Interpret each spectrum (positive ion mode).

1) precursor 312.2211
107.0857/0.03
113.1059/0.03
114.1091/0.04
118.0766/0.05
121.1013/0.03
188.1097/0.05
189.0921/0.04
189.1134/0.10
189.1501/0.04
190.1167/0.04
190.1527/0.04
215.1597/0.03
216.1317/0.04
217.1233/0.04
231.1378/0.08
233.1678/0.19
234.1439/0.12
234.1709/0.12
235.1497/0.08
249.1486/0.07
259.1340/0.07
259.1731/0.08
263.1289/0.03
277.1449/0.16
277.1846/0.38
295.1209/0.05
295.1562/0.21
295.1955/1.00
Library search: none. No formula scored well. Precursor loses NH3 to 295.1955, H2O + NH3 to 277.1846. tR 6.7 min.

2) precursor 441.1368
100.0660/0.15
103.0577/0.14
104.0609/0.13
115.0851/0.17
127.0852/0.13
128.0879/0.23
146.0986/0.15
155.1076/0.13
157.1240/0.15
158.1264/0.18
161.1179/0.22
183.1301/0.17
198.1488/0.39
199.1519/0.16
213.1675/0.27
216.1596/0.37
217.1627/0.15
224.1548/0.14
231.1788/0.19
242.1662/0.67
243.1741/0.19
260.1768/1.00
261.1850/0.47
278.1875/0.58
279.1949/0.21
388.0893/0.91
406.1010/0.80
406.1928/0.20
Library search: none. No formula scored well. Precursor loses H2O + NH3 to 406.1010. tR 6.7 min.

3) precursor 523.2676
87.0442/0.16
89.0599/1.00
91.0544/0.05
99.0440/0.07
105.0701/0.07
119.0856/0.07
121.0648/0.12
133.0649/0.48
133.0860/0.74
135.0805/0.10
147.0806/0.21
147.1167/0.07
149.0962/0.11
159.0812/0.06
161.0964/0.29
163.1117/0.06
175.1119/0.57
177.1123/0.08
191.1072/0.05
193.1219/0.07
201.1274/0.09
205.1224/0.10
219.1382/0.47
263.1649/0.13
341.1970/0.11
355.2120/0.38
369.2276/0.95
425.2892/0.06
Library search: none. Tentative formulas, best first: C31H39O7+, score 0.21. Low-mass fragments fit 163.1117 C11H15O+, 149.0962 C10H13O+, 147.1167 C11H15+, 135.0805 C9H11O+, 133.0860 C6H13O3+, 121.0648 C8H9O+, 119.0856 C9H11+, 105.0701 C8H9+, 99.0440 C5H7O2+, 91.0544 C7H7+, 89.0599 C4H9O2+, 87.0442 C4H7O2+. tR 6.8 min.

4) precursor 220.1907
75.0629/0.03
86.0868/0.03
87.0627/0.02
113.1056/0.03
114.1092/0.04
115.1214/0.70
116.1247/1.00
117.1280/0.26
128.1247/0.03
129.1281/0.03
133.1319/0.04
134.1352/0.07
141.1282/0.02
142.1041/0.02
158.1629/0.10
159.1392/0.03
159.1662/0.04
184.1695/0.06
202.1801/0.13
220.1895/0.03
Ion formula probably C11H26NO3+. Another ion of the same compound would help confirm this. Some main peaks are unassigned, so the spectrum may be mixed. tR 6.8 min.

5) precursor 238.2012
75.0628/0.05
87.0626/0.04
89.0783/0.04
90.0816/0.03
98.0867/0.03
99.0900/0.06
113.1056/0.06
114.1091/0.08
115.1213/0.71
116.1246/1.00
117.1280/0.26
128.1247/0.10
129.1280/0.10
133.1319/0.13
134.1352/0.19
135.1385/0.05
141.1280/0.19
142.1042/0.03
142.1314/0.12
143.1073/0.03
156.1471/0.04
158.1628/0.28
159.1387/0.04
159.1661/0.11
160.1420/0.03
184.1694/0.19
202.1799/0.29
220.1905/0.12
Ion formula C11H28NO4+; adduct and structure open. This scan alone may not settle the call. Some main peaks are unassigned, so the spectrum may be mixed. tR 6.8 min.

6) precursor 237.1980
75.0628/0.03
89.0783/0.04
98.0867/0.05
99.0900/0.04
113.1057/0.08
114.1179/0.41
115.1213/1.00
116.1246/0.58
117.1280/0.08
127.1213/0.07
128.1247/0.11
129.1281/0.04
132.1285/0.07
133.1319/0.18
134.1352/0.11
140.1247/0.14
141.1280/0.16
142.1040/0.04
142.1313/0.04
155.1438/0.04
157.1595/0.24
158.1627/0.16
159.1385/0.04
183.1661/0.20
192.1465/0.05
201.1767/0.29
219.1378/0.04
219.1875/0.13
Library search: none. No formula scored well. Precursor loses H2O to 219.1875, 2 H2O to 201.1767, 3 H2O to 183.1661. Low-mass fragments fit 141.1280 C9H17O+. tR 6.8 min.

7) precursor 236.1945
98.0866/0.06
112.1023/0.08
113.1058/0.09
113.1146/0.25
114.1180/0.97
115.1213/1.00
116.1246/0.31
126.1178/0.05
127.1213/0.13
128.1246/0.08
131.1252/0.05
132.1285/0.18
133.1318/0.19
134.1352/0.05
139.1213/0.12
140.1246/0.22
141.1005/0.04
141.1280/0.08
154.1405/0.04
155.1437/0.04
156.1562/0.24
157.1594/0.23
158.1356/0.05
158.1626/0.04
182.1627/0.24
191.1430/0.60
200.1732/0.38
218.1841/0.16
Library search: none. No formula scored well. Precursor loses H2O to 218.1841, 2 H2O to 200.1732, 3 H2O to 182.1627. tR 6.8 min.

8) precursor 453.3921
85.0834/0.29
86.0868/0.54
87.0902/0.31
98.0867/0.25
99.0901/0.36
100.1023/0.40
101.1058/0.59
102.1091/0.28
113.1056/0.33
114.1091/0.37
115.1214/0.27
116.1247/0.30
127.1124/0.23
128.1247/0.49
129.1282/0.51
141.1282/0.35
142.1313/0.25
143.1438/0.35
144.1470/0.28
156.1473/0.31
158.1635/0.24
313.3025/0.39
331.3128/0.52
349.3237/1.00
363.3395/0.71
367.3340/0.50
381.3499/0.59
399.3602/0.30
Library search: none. No formula scored well. Precursor loses 3 H2O to 399.3602. Low-mass fragments fit 127.1124 C8H15O+. tR 6.8 min.

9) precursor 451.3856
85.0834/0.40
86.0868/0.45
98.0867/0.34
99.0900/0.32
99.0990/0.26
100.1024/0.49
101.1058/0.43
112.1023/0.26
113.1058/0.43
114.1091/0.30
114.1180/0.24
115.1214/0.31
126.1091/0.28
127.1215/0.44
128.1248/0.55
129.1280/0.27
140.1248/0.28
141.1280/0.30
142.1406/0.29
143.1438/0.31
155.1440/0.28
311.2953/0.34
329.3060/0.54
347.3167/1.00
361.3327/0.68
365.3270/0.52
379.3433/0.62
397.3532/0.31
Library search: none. No formula scored well. Precursor loses 3 H2O to 397.3532. Low-mass fragments fit 141.1280 C9H17O+. tR 6.9 min.

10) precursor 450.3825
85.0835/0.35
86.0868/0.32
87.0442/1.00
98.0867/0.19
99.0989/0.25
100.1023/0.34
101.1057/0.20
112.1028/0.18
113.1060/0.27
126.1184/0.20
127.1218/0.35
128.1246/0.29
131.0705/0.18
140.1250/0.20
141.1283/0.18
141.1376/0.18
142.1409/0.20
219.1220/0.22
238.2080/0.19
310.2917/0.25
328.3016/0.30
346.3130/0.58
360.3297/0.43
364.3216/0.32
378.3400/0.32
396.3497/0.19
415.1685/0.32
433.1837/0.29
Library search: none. No formula scored well. Low-mass fragments fit 131.0705 C6H11O3+, 87.0442 C4H7O2+. tR 6.9 min.

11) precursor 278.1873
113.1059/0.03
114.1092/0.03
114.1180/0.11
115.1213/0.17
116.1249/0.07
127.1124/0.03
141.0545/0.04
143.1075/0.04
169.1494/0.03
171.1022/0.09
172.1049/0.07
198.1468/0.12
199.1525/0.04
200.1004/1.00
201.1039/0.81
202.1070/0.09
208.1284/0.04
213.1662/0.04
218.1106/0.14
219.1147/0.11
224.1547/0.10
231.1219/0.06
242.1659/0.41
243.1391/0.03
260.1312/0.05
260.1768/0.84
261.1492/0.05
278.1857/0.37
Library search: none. No formula scored well. Precursor loses H2O to 260.1768, 2 H2O to 242.1659, C3H9N to 219.1147. tR 6.9 min.

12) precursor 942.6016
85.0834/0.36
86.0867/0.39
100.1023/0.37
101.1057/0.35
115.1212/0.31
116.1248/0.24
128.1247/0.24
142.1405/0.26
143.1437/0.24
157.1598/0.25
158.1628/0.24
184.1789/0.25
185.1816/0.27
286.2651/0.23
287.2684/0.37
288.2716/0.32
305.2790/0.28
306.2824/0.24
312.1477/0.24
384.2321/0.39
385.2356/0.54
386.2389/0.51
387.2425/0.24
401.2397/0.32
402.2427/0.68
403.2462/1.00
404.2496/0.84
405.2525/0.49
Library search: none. No formula scored well. Low-mass fragments fit 143.1437 C9H19O+. tR 6.9 min.

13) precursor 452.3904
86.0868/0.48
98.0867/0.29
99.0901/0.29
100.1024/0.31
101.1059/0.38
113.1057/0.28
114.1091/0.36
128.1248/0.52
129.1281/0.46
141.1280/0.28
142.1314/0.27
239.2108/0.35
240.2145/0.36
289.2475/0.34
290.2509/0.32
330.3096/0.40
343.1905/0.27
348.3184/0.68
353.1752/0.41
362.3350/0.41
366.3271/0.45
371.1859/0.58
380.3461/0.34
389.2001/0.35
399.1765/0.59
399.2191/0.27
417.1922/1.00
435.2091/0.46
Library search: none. No formula scored well. Low-mass fragments fit 141.1280 C9H17O+. tR 6.9 min.

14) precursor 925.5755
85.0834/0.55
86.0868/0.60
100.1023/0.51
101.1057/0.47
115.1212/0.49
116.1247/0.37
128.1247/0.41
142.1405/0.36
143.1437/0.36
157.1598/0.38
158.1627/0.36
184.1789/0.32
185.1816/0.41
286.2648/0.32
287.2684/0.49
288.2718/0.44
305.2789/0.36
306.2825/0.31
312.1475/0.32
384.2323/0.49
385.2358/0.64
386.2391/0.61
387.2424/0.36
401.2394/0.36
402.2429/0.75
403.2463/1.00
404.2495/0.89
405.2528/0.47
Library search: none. No formula scored well. Low-mass fragments fit 143.1437 C9H19O+. tR 6.9 min.

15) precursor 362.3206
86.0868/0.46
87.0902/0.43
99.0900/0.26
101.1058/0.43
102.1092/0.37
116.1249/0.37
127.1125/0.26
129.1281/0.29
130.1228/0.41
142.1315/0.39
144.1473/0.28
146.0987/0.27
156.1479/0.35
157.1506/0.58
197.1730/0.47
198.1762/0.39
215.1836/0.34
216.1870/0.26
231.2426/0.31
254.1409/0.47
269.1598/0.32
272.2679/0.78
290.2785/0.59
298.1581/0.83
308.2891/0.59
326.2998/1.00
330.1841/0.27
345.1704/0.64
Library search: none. No formula scored well. Precursor loses 2 H2O to 326.2998, 3 H2O to 308.2891. Low-mass fragments fit 130.1228 C7H16NO+. tR 6.9 min.

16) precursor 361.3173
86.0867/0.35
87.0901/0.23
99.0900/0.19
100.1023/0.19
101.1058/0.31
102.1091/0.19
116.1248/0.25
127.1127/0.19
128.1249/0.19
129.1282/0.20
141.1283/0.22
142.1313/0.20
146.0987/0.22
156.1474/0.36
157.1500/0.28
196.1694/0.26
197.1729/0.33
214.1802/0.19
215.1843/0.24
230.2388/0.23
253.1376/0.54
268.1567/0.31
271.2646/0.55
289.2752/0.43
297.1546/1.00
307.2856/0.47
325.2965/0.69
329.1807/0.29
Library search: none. No formula scored well. Precursor loses 2 H2O to 325.2965, 3 H2O to 307.2856. tR 6.9 min.

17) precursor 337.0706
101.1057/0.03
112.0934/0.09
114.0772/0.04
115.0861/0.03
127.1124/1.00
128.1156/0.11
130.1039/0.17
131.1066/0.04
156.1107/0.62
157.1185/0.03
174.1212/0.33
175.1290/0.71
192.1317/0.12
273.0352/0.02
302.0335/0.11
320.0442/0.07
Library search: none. No formula scored well. Precursor loses H2O + NH3 to 302.0335. Low-mass fragments fit 127.1124 C8H15O+. tR 7.0 min.

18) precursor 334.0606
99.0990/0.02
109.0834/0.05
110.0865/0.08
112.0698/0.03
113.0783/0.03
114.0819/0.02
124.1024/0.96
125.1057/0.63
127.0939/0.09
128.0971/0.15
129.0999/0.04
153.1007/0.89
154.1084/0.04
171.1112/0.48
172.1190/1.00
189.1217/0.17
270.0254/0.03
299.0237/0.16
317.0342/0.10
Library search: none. No formula scored well. Precursor loses H2O + NH3 to 299.0237. tR 7.0 min.

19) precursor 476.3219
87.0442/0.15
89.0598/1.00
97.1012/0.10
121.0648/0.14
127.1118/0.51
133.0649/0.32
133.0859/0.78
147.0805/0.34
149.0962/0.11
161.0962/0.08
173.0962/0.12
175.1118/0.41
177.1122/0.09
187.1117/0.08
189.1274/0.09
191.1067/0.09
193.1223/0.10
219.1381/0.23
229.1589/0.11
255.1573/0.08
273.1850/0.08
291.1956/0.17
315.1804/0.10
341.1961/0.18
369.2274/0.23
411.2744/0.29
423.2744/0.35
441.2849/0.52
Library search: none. Tentative formulas, best first: C24H46NO8+, score 0.54. Assuming C24H46NO8+: fragments: 441.2849 C24H41O7+, 423.2744 C24H39O6+, 411.2744 C23H39O6+, 315.1804 C16H27O6+, 229.1589 C16H21O+, 219.1381 C14H19O2+, 193.1223 C12H17O2+, 191.1067 C12H15O2+, 189.1274 C13H17O+, 187.1117 C13H15O+, 177.1122 C8H17O4+, 175.1118 C12H15O+, 173.0962 C12H13O+, 161.0962 C11H13O+, 149.0962 C10H13O+, 147.0805 C10H11O+, 133.0859 C6H13O3+, 133.0649 C9H9O+, 127.1118 C8H15O+, 121.0648 C8H9O+, 97.1012 C7H13+, 89.0598 C4H9O2+, 87.0442 C4H7O2+. Precursor loses H2O + NH3 to 441.2849. tR 7.0 min.

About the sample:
Source given for the study: environmental samples
MS platform: Q Exactive
Study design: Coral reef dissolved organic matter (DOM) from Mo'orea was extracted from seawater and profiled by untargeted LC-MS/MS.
Material: seawater DOM (PPL extract)
Setting: coral reef, Mo'orea
Method: Q Exactive LC-MS/MS, PPL extract
Data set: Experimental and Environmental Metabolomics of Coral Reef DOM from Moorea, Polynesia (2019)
